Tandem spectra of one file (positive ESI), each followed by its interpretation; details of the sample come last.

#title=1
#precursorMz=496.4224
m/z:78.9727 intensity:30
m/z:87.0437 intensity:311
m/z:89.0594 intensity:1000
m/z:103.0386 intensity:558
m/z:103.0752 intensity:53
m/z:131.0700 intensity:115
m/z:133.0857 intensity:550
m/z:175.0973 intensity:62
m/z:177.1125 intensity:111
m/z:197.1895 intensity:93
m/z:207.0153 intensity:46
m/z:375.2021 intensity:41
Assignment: Tentatively 3,6,9,12,15,18-Hexaoxadotriacontan-1-ol, CCCCCCCCCCCCCCOCCOCCOCCOCCOCCOCCO or a related isomer (C26H54O7, [M+NH4]+). Class: Organooxygen compounds. RT = 14.5 min.
Structure candidates for C26H54O7 [M+NH4]+, most likely first: 0.40 3,6,9,12,15,18-Hexaoxadotriacontan-1-ol, CCCCCCCCCCCCCCOCCOCCOCCOCCOCCOCCO; 0.60 not listed
Peak formulas, by exact mass: 87.0437 C4H7O2+; 103.0386 C4H7O3+; 103.0752 C5H11O2+; 131.0700 C6H11O3+; 197.1895 C13H25O+

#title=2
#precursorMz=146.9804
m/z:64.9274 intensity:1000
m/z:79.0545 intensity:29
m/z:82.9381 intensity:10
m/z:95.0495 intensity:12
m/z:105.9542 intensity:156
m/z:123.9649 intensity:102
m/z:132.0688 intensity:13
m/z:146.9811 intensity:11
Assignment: Reads as inorganic or metal-containing ion. This scan alone may not settle the call. RT = 14.0 min

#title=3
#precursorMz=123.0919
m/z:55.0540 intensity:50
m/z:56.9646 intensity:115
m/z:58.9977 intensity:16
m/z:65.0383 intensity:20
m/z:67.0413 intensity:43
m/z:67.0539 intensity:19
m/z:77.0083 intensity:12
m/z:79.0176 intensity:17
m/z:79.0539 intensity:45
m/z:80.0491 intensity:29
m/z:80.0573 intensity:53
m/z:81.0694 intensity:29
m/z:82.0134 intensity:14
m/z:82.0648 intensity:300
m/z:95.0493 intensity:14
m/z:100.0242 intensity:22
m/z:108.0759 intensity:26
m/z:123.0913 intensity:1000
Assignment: Fragments with one fitting formula: 82.0648 C5H8N+, 81.0694 C6H9+, 80.0491 C5H6N+, 79.0539 C6H7+, 67.0539 C5H7+, 65.0383 C5H5+, 55.0540 C4H7+. RT = 14.0 min

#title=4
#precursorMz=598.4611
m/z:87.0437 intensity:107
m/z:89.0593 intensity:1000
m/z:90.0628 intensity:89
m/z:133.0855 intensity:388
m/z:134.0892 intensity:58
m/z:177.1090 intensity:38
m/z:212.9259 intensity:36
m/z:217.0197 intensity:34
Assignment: Fragments with one fitting formula: 133.0855 C6H13O3+, 89.0593 C4H9O2+, 87.0437 C4H7O2+. Commonly read as 133.0855 (polyethylene glycol unit), 89.0593 (polyethylene glycol unit), though other structures fit. RT = 14.2 min

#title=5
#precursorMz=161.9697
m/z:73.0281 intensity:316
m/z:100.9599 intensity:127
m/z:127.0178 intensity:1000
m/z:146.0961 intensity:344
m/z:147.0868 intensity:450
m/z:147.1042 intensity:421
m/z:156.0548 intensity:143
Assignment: Unassigned. RT = 14.5 min

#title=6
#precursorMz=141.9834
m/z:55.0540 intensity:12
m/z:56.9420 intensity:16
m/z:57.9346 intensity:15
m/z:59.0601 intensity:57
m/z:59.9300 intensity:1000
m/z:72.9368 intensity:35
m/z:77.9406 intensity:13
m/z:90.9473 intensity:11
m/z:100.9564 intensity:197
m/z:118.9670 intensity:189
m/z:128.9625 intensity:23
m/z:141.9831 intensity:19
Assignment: Reads as inorganic or metal-containing ion. RT = 13.9 min

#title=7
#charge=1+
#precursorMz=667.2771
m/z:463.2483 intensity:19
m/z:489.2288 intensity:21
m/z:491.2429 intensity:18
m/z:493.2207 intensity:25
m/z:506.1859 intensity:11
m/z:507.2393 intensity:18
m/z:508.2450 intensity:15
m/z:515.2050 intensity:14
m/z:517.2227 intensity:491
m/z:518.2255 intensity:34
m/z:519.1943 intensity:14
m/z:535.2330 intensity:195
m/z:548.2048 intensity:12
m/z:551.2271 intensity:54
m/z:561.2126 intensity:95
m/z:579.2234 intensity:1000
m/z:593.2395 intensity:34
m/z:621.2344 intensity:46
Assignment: Precursor loses C5H8O4 to 535.2330. Tentative formulas, best first: C37H39N4O8+ 0.11. RT = 14.2 min

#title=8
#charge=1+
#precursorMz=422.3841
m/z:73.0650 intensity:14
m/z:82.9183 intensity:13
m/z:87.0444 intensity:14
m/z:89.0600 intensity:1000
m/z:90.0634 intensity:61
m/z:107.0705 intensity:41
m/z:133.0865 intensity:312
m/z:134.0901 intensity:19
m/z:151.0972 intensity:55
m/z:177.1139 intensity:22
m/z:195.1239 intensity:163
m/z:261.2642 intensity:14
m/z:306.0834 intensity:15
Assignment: Likely formula C23H48O5 ([M+NH4]+, ion C23H52NO5+). This scan alone may not settle the call. RT = 14.4 min.
Structure candidates for C23H48O5 [M+NH4]+, most likely first: 0.39 2-[2-[2-(2-pentadecoxyethoxy)ethoxy]ethoxy]ethanol, CCCCCCCCCCCCCCCOCCOCCOCCOCCO; 0.61 not listed
Peak formulas, by exact mass: 107.0705 C4H11O3+

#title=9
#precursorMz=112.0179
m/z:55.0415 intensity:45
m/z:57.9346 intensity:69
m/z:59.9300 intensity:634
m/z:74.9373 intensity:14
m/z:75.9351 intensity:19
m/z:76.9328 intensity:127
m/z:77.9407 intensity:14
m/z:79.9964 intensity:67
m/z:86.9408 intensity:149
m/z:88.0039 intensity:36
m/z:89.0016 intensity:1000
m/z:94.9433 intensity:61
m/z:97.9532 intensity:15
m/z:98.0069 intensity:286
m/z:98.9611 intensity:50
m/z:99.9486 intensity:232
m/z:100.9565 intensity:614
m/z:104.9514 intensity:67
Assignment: Reads as inorganic or metal-containing ion. RT = 14.0 min

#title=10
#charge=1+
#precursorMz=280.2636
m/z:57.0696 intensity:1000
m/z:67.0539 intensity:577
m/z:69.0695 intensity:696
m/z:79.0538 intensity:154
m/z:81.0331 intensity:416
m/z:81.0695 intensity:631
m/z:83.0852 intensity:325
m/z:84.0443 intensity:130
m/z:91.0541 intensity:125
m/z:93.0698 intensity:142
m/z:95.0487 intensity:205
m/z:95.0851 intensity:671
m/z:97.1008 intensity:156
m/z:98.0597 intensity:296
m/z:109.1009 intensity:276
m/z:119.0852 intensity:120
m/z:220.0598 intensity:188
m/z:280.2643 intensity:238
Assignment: A weak lead: FA 14:2 amide of isobutylamine, C18H33NO, [M+H]+. RT = 14.2 min.
Peak formulas, by exact mass: 57.0696 C4H9+; 67.0539 C5H7+; 69.0695 C5H9+; 79.0538 C6H7+; 81.0331 C5H5O+; 81.0695 C6H9+; 83.0852 C6H11+; 84.0443 C4H6NO+; 91.0541 C7H7+; 93.0698 C7H9+; 95.0487 C6H7O+; 95.0851 C7H11+; 97.1008 C7H13+; 98.0597 C5H8NO+; 109.1009 C8H13+; 119.0852 C9H11+; 280.2643 C18H34NO+ (precursor)

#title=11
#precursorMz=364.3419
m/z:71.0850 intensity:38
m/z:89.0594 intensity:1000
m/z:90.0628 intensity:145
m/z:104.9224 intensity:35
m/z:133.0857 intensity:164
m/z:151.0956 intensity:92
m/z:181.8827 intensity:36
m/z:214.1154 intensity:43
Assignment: Likely formula C20H42O4 ([M+NH4]+, ion C20H46NO4+). Class: Organooxygen compounds. RT = 13.7 min.
Structure candidates for C20H42O4 [M+NH4]+, most likely first: 0.52 2-[2-(2-tetradecoxyethoxy)ethoxy]ethanol, CCCCCCCCCCCCCCOCCOCCOCCO; 0.48 not listed
Peak formulas, by exact mass: 151.0956 C6H15O4+

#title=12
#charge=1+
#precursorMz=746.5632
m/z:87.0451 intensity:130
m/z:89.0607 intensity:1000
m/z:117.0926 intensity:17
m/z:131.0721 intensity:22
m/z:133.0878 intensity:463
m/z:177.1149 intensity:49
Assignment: Tentative composition C37H80NO13+. The call may need more than this one scan. RT = 14.2 min

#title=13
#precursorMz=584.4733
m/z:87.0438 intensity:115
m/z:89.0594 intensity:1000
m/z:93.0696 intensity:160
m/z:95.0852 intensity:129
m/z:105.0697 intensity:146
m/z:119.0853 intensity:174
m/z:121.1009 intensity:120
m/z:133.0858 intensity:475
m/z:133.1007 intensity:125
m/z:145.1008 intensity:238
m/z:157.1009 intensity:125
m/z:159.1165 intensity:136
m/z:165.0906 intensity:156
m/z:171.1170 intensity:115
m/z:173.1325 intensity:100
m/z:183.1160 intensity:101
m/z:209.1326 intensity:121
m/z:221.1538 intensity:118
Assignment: Tentative composition C30H66NO9+. This scan alone may not settle the call. RT = 14.0 min.
Structure candidates for C30H62O9 [M+NH4]+, most likely first: 0.25 CCCCCCCCCCCCCCOCCOCCOCCOCCOCCOCCOCCOCCO; 0.75 not listed
Peak formulas, by exact mass: 87.0438 C4H7O2+; 89.0594 C4H9O2+; 93.0696 C7H9+; 95.0852 C7H11+; 105.0697 C8H9+; 119.0853 C9H11+; 121.1009 C9H13+; 133.0858 C6H13O3+; 133.1007 C10H13+; 145.1008 C11H13+; 157.1009 C12H13+; 159.1165 C12H15+; 165.0906 C10H13O2+; 171.1170 C13H15+; 173.1325 C13H17+; 183.1160 C14H15+; 209.1326 C16H17+; 221.1538 C14H21O2+

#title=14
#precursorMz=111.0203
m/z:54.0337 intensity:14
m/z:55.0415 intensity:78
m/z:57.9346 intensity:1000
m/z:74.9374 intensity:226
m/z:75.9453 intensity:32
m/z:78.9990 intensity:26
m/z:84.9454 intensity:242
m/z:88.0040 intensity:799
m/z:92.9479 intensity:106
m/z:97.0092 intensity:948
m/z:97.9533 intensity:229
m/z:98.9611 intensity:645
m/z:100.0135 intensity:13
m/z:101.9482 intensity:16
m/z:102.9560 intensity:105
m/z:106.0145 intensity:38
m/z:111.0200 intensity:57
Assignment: Reads as inorganic or metal-containing ion. RT = 13.8 min

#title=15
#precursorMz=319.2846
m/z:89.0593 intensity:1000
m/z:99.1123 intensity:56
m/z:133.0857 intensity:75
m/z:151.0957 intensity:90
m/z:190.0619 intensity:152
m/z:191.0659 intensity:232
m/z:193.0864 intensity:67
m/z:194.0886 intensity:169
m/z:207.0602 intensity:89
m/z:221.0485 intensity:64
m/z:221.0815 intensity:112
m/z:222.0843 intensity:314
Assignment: Tentative composition C18H39O4+. The call may need more than this one scan. RT = 13.7 min.
Structure candidates for C18H38O4 [M+H]+, most likely first: 0.13 Triethylene Glycol Monododecyl Ether, CCCCCCCCCCCCOCCOCCOCCO; 0.87 not listed
Peak formulas, by exact mass: 151.0957 C6H15O4+

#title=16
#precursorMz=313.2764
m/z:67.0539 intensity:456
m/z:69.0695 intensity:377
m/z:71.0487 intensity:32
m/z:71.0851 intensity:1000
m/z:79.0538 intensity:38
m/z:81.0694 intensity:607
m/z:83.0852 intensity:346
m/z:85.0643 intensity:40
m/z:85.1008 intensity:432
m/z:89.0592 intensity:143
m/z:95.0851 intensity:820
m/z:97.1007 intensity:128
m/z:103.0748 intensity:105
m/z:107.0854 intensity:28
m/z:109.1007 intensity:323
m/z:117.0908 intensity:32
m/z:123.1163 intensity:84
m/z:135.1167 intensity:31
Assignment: Fragments with one fitting formula: 109.1007 C8H13+, 103.0748 C5H11O2+, 97.1007 C7H13+, 95.0851 C7H11+, 89.0592 C4H9O2+, 85.1008 C6H13+, 83.0852 C6H11+, 81.0694 C6H9+, 71.0851 C5H11+, 69.0695 C5H9+, 67.0539 C5H7+. RT = 13.8 min

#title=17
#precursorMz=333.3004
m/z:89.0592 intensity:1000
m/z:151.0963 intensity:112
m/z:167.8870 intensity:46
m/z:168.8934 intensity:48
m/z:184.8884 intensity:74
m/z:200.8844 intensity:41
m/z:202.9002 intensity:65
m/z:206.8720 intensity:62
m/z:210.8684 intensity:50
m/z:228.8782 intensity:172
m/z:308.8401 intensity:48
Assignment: Tentatively 2-[2-(2-tridecoxyethoxy)ethoxy]ethanol, CCCCCCCCCCCCCOCCOCCOCCO or a related isomer (C19H40O4, [M+H]+). Class: Organooxygen compounds. RT = 14.4 min.
Structure candidates for C19H40O4 [M+H]+, most likely first: 0.67 2-[2-(2-tridecoxyethoxy)ethoxy]ethanol, CCCCCCCCCCCCCOCCOCCOCCO; 0.33 not listed
Peak formulas, by exact mass: 151.0963 C6H15O4+

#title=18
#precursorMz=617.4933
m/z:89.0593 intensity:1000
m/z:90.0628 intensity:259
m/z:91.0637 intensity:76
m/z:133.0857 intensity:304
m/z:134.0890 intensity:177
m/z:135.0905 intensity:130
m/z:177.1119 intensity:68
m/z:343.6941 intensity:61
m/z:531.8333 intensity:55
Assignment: Fragments with one fitting formula: 133.0857 C6H13O3+, 89.0593 C4H9O2+. Commonly read as 133.0857 (polyethylene glycol unit), 89.0593 (polyethylene glycol unit), though other structures fit. RT = 14.2 min

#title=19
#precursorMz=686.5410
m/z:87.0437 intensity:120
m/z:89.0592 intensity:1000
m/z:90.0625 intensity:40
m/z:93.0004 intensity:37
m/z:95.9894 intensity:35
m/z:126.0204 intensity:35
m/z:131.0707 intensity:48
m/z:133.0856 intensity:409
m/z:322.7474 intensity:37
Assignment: Likely formula C35H72O11 ([M+NH4]+, ion C35H76NO11+). RT = 14.3 min.
Structure candidates for C35H72O11 [M+NH4]+, most likely first: 0.33 CCCCCCCCCCCCCCCOCCOCCOCCOCCOCCOCCOCCOCCOCCOCCO; 0.04 CCCCCCCCCCCCCC(C)OCCOCCOCCOCCOCCOCCOCCOCCOCCOCCO (in silico); 0.63 not listed
Peak formulas, by exact mass: 87.0437 C4H7O2+; 89.0592 C4H9O2+; 131.0707 C6H11O3+; 133.0856 C6H13O3+

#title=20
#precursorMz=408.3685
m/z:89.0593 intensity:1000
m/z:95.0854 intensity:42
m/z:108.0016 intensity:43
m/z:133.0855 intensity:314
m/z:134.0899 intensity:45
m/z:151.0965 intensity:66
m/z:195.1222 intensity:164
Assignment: Tentatively 2-[2-[2-(2-tetradecoxyethoxy)ethoxy]ethoxy]ethanol, CCCCCCCCCCCCCCOCCOCCOCCOCCO or a related isomer (C22H46O5, [M+NH4]+). Class: Organooxygen compounds. RT = 13.7 min.
Structure candidates for C22H46O5 [M+NH4]+, most likely first: 0.38 2-[2-[2-(2-tetradecoxyethoxy)ethoxy]ethoxy]ethanol, CCCCCCCCCCCCCCOCCOCCOCCOCCO; 0.62 not listed
Peak formulas, by exact mass: 95.0854 C7H11+; 151.0965 C6H15O4+; 195.1222 C8H19O5+

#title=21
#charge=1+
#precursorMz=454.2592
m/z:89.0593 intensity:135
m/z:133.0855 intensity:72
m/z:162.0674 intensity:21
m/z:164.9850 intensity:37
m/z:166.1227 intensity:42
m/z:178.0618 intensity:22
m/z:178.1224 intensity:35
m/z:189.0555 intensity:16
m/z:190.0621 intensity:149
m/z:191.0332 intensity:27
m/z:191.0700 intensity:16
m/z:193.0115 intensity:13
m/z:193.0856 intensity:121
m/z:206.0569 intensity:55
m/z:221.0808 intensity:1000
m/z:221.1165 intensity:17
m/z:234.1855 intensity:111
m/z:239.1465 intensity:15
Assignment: Tentative formulas, best first: C27H36NO5+ 0.86. Assuming C27H36NO5+: fragment formulas: 234.1855 C15H24NO+, 221.0808 C12H13O4+, 193.0856 C11H13O3+, 166.1227 C10H16NO+. RT = 13.8 min

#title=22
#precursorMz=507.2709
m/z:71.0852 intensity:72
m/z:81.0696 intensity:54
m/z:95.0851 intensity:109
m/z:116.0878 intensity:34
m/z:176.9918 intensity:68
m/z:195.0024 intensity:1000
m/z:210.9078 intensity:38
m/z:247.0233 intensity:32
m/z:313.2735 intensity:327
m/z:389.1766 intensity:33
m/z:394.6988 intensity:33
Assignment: Probably LPG 16:0, C22H45O9P, as [M+Na]+. RT = 13.8 min.
Peak formulas, by exact mass: 71.0852 C5H11+; 81.0696 C6H9+; 95.0851 C7H11+; 176.9918 C3H7NaO5P+; 195.0024 C3H9NaO6P+; 313.2735 C19H37O3+

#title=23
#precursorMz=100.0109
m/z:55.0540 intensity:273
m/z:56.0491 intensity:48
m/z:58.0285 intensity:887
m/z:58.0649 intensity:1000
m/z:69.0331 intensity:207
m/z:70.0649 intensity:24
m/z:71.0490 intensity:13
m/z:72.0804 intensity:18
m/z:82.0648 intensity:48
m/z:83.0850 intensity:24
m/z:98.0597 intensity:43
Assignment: Not annotated. RT = 13.8 min

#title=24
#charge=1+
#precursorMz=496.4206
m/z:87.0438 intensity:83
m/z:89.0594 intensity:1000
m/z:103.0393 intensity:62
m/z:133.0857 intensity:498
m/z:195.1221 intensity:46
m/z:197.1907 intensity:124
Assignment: Likely formula C26H54O7 ([M+NH4]+, ion C26H58NO7+). RT = 14.1 min.
Structure candidates for C26H54O7 [M+NH4]+, most likely first: 0.30 3,6,9,12,15,18-Hexaoxadotriacontan-1-ol, CCCCCCCCCCCCCCOCCOCCOCCOCCOCCOCCO; 0.07 CCCCCCCCCCCCC(C)OCCOCCOCCOCCOCCOCCO (in silico); 0.63 not listed
Peak formulas, by exact mass: 87.0438 C4H7O2+; 103.0393 C4H7O3+; 195.1221 C8H19O5+

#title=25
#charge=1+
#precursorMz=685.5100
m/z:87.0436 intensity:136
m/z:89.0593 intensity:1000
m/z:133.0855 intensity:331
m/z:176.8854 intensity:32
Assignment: Tentative composition C35H73O12+. This ion alone may not settle the call. RT = 14.2 min.
Peak formulas, by exact mass: 87.0436 C4H7O2+; 89.0593 C4H9O2+; 133.0855 C6H13O3+

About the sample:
Organism or sample type: Piper fimbriulatum
Preparation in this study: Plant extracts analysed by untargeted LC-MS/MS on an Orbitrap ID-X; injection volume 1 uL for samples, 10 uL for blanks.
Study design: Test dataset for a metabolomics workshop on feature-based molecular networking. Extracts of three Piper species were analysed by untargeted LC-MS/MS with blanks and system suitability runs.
This injection: method: Orbitrap ID-X, LC-MS/MS
Project: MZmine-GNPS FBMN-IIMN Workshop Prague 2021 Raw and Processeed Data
